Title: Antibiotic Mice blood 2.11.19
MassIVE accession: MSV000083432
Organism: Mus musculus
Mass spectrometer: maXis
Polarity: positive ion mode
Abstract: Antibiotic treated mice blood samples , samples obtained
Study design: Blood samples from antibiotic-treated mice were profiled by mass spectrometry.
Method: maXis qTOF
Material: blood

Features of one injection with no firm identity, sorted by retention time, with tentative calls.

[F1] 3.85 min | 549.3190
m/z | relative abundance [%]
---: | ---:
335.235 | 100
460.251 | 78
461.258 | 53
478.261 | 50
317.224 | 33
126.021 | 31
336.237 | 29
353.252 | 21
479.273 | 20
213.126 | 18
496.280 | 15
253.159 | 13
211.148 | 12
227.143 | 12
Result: Tentative composition C26H49N2O8S+. Class: Steroids and steroid derivatives.
Peak assignments: 211.148 C16H19+ | 213.126 C15H17O+ | 227.143 C16H19O+ | 253.159 C18H21O+ | 317.224 C16H33N2O2S+ | 460.251 C26H38NO4S+ | 478.261 C26H40NO5S+
Ranked candidates for C26H45NO8S [M+NH4]+: CC(CCC(=O)NCCS(=O)(=O)O)C1CCC2C3C(O)CC4C(O)C(O)CCC4(C)C3CC(O)C12C 34% | CC(CCC(=O)NCCS(=O)(=O)O)C1CCC2(O)C3C(O)CC4CC(O)CC(O)C4(C)C3CCC12C 4% | something else 62%

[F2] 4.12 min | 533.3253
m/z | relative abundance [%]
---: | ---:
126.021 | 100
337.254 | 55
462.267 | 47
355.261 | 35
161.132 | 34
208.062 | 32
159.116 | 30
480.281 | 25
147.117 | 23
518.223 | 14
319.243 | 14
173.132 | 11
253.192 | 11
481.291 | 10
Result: Ion C26H49N2O7S+, likely [M+NH4]+ of C26H45NO7S; structure open. Class: Steroids and steroid derivatives.
Peak assignments: 126.021 C2H8NO3S+ | 147.117 C11H15+ | 159.116 C12H15+ | 161.132 C12H17+ | 173.132 C13H17+ | 208.062 C13H8N2O+• | 319.243 C21H35S+ | 337.254 C21H37OS+ | 355.261 C24H35O2+ | 462.267 C26H40NO4S+ | 481.291 C22H45N2O7S+
Ranked candidates for C26H45NO7S [M+NH4]+: taurohyocholic acid, CC(CCC(=O)NCCS(=O)(=O)O)C1CCC2C3C(O)C(O)C4CC(O)CCC4(C)C3CCC12C 27% | CC(CCC(=O)NCCS(=O)(=O)O)C1CCC2C3(O)CCC4CC(O)CCC4(C)C3CC(O)C12C 5% | CC(CCC(=O)NCCS(=O)(=O)O)C1CCC2(O)C3C(O)CC4CC(O)CCC4(C)C3CCC12C 4% | something else 64%

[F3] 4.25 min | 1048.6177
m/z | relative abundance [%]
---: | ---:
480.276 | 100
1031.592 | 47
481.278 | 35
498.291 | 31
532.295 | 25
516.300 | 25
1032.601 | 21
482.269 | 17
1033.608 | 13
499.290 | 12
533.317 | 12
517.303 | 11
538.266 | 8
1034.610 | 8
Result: Tentatively taurohyocholic acid, CC(CCC(=O)NCCS(=O)(=O)O)C1CCC2C3C(O)C(O)C4CC(O)CCC4(C)C3CCC12C or a related isomer (C26H45NO7S, [2M+NH4]+). This ion alone may not settle the call.
Peak assignments: 1031.592 C52H91N2O14S2+ | 1032.601 C52H92N2O14S2+•

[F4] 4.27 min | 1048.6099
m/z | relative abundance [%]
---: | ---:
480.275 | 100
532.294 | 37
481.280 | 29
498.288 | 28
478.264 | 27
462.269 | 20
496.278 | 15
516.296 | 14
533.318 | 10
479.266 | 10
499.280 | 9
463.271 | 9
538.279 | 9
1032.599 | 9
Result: Tentatively taurohyocholic acid, CC(CCC(=O)NCCS(=O)(=O)O)C1CCC2C3C(O)C(O)C4CC(O)CCC4(C)C3CCC12C or a related isomer (C26H45NO7S, [2M+NH4]+). This ion alone may not settle the call.

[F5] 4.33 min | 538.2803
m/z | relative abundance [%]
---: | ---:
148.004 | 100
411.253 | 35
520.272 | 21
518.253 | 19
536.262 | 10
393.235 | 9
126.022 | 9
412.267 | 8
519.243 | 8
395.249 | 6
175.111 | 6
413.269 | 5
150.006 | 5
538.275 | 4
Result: [M+Na]+ of C26H45NO7S; probably Taurocholic acid, CC(CCC(=O)NCCS(=O)(=O)O)C1CCC2C3C(O)CC4CC(O)CCC4(C)C3CC(O)C12C or a near isomer. Class: Steroids and steroid derivatives.
Peak assignments: 126.022 C2H8NO3S+ | 148.004 C2H7NNaO3S+ | 175.111 C12H15O+ | 411.253 C21H40NaO4S+ | 413.269 C21H42NaO4S+ | 538.275 precursor
Ranked candidates for C26H45NO7S [M+Na]+: taurohyocholic acid, CC(CCC(=O)NCCS(=O)(=O)O)C1CCC2C3C(O)C(O)C4CC(O)CCC4(C)C3CCC12C 16% | Taurocholic acid, CC(CCC(=O)NCCS(=O)(=O)O)C1CCC2C3C(O)CC4CC(O)CCC4(C)C3CC(O)C12C 12% | CC(CCC(=O)NCCS(=O)(=O)O)C1CCC2C3CC(O)C4CC(O)CCC4(C)C3CC(O)C12C 4% | CC(CCC(=O)NCCS(=O)(=O)O)C1CCC2C3C(O)CC4CC(O)CCC4(C)C3C(O)CC12C 3% | something else 65%

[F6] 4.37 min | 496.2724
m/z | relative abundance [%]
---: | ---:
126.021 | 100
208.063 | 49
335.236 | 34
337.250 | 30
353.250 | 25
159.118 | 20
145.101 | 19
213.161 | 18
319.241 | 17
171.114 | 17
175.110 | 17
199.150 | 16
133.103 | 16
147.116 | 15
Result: Small ions: 147.116 C11H15+, 145.101 C11H13+.

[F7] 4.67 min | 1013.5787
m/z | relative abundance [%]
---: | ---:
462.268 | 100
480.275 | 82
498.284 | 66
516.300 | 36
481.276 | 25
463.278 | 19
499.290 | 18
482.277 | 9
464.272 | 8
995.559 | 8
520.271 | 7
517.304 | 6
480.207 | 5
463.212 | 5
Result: Tentative composition C52H89N2O13S2+. This ion alone may not settle the call.

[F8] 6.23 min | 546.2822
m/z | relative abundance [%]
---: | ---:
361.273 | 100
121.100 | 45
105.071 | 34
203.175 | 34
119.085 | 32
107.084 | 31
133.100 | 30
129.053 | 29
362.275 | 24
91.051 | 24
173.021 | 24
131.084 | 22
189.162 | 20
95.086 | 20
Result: Composition C26H45NO9P+; not identified further. Class: Glycerophospholipids. This scan alone may not settle the call.
Peak assignments: 95.086 C7H11+ | 119.085 C9H11+ | 121.100 C9H13+ | 131.084 C10H11+ | 133.100 C10H13+ | 173.021 C3H10O6P+ | 361.273 C23H37O3+

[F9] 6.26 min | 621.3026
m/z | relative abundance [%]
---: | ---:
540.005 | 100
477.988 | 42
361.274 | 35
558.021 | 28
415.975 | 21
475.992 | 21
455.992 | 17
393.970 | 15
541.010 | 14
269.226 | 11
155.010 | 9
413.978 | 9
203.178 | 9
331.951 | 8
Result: Composition C29H50O12P+; not identified further. Some main peaks are unassigned, so the spectrum may be mixed.

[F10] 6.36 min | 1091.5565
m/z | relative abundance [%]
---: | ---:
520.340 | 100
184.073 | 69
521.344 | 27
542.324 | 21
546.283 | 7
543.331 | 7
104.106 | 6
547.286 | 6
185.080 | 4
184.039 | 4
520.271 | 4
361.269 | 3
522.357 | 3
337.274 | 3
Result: Tentative composition C52H89N2O18P2+. This ion alone may not settle the call. Some main peaks are unassigned, so the spectrum may be mixed.

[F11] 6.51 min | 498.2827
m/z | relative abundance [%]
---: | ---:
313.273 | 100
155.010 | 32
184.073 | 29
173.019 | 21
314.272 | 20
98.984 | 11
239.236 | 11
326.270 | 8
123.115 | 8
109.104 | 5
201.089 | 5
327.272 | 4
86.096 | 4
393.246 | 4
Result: Probably LPS 16:0, C22H44NO9P, as [M+H]+.
Peak assignments: 86.096 C5H12N+ | 98.984 H4O4P+ | 155.010 C3H8O5P+ | 184.073 C5H15NO4P+ | 201.089 C6H18O5P+ | 239.236 C16H31O+ | 313.273 C19H37O3+

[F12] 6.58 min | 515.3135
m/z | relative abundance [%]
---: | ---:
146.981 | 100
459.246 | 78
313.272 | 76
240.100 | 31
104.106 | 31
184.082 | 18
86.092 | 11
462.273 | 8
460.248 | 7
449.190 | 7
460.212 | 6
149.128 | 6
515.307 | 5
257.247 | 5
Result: Small ions: 149.128 C6H17N2O2+, 104.106 C5H14NO+. Often a marker: 104.106 (choline); isomers are possible.

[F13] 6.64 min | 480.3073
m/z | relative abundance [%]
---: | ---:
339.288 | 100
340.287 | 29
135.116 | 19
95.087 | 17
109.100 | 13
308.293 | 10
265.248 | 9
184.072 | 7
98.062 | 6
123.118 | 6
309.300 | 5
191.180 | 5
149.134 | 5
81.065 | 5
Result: Composition C23H47NO7P+; not identified further. Class: Glycerophospholipids. This scan alone may not settle the call.
Peak assignments: 135.116 C10H15+ | 308.293 C20H38NO+ | 339.288 C21H39O3+

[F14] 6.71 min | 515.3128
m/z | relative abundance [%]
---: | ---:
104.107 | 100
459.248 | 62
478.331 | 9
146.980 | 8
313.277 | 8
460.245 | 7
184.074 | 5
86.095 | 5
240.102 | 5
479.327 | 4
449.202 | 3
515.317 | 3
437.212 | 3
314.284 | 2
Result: Precursor loses C4H8 to 459.248. Small ions: 104.107 C5H14NO+. Often a marker: 104.107 (choline); isomers are possible.

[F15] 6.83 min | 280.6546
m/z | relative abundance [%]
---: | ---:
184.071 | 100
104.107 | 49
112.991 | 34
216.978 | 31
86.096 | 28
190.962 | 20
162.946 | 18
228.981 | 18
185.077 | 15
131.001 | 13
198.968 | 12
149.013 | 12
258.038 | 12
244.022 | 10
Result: Unassigned.

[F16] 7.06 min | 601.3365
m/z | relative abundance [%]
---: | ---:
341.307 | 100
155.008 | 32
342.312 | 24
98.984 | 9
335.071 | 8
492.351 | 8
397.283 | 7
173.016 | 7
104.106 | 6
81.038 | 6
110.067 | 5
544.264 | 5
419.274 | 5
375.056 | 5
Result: Tentative composition C27H54O12P+. This scan alone may not settle the call.

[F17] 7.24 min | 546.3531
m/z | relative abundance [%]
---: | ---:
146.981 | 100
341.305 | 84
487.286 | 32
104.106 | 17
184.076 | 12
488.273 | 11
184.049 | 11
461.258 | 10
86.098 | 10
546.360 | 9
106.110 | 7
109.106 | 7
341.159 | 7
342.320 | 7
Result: Probably LPC 18:0, C26H54NO7P, as [M+Na]+. This scan alone may not settle the call.
Peak assignments: 104.106 C5H14NO+ | 146.981 C2H5NaO4P+ | 341.305 C21H41O3+ | 488.273 C22H44NNaO7P+

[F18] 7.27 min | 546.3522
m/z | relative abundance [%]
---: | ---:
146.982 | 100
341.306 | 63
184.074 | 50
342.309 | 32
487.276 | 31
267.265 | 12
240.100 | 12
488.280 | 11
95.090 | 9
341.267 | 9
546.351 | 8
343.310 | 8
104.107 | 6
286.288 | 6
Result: Tentatively the lipid LPC 18:0 (C26H54NO7P, [M+Na]+). This scan alone may not settle the call.
Peak assignments: 104.107 C5H14NO+ | 146.982 C2H5NaO4P+ | 341.306 C21H41O3+ | 546.351 precursor

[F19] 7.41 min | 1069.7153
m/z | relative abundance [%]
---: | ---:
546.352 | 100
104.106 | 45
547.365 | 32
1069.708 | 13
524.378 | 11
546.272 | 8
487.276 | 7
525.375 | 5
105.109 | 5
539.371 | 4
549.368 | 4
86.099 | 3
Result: Composition C52H108N2NaO14P2+; not identified further. Some main peaks are unassigned, so the spectrum may be mixed.

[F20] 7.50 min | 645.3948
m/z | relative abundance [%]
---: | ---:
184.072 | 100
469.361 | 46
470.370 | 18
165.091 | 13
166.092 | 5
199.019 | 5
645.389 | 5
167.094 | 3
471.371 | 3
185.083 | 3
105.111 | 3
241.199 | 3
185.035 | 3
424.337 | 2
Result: Precursor loses C6H8O6 to 469.361. Small ions: 165.091 C10H13O2+.

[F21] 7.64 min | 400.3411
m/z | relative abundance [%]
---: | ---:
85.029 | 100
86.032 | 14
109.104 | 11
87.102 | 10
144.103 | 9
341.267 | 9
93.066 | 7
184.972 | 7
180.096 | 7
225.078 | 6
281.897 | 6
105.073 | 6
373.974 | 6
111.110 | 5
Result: Formula candidates: C23H46NO4+ 0.18. Small ions: 85.029 C4H5O2+.

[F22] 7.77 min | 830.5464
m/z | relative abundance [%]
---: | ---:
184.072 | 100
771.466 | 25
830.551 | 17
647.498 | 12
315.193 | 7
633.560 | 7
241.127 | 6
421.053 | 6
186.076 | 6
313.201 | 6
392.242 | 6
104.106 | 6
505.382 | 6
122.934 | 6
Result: Tentative composition C42H82NNaO11P+. This scan alone may not settle the call.
Peak assignments: 104.106 C5H14NO+ | 241.127 C9H21O7+ | 313.201 C17H29O5+ | 392.242 C22H34NO5+ | 830.551 precursor

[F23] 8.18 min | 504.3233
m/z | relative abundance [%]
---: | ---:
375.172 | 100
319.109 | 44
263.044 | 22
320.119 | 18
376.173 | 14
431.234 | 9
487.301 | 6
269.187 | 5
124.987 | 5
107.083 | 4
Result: [M+NH4]+ of C29H43O4P; best candidate, uncertain: CC(C)(C)c1cc2c(c(C(C)(C)C)c1)OP(=O)(O)Oc1c(cc(C(C)(C)C)cc1C(C)(C)C)C2.
Peak assignments: 269.187 C12H30O4P+ | 319.109 C17H20O4P+ | 375.172 C21H28O4P+ | 431.234 C25H36O4P+
Ranked candidates for C29H43O4P [M+NH4]+: CC(C)(C)c1cc2c(c(C(C)(C)C)c1)OP(=O)(O)Oc1c(cc(C(C)(C)C)cc1C(C)(C)C)C2 61% | something else 39%

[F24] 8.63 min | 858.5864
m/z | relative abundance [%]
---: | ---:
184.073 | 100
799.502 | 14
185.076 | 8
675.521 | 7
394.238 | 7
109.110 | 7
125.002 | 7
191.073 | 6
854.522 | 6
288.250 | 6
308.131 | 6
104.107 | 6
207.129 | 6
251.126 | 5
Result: Tentatively CCCCCCCCC=CCCCCCCCC(=O)OCC(COP(=O)([O-])OCC[N+](C)(C)C)OC(=O)CCCC=CCC1C(O)CC(O)C1C=CC(O)CCCCC or a related isomer (C46H84NO11P, [M+H]+). Class: Glycerophospholipids.
Peak assignments: 104.107 C5H14NO+ | 184.073 C5H15NO4P+ | 251.126 C14H19O4+ | 394.238 C25H32NO3+

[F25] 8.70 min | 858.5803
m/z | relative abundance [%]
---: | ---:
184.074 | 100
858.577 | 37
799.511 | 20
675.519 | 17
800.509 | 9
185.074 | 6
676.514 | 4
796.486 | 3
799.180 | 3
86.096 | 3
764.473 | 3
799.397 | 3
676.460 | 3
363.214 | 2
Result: Ion C46H85NO11P+, likely [M+H]+ of C46H84NO11P; structure open. This scan alone may not settle the call.
Peak assignments: 184.074 C5H15NO4P+ | 675.519 C41H71O7+ | 676.514 C40H70NO7+ | 799.511 C43H76O11P+ | 800.509 C42H75NO11P+ | 858.577 precursor

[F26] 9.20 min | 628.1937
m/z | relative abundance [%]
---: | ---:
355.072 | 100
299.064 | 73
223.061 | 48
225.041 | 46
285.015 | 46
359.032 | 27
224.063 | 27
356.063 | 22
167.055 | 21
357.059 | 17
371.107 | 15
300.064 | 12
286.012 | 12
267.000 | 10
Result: Likely siloxane background ion. This scan alone may not settle the call.

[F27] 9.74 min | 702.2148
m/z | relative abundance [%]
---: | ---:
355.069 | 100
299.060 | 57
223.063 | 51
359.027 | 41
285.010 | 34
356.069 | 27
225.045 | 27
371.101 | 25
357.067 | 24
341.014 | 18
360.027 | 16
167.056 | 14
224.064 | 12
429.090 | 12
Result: Likely siloxane background ion.

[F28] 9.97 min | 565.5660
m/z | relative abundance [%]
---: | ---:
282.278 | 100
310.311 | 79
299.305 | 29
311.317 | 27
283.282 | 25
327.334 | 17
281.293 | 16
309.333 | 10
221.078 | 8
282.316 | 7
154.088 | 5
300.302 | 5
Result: [M+H]+ of C36H72N2O2; probably N-[2-(hexadecanoylamino)ethyl]octadecanamide, CCCCCCCCCCCCCCCCCC(=O)NCCNC(=O)CCCCCCCCCCCCCCC or a near isomer.
Peak assignments: 281.293 C18H37N2+ | 282.278 C18H36NO+ | 282.316 C19H40N+ | 299.305 C18H39N2O+ | 310.311 C20H40NO+
Ranked candidates for C36H72N2O2 [M+H]+: N-[2-(hexadecanoylamino)ethyl]octadecanamide, CCCCCCCCCCCCCCCCCC(=O)NCCNC(=O)CCCCCCCCCCCCCCC 72% | something else 28%

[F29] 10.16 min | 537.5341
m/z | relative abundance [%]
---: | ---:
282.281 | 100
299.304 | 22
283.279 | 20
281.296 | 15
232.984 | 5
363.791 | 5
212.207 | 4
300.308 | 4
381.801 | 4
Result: Tentative composition C34H69N2O2+. The call may need more than this one scan.
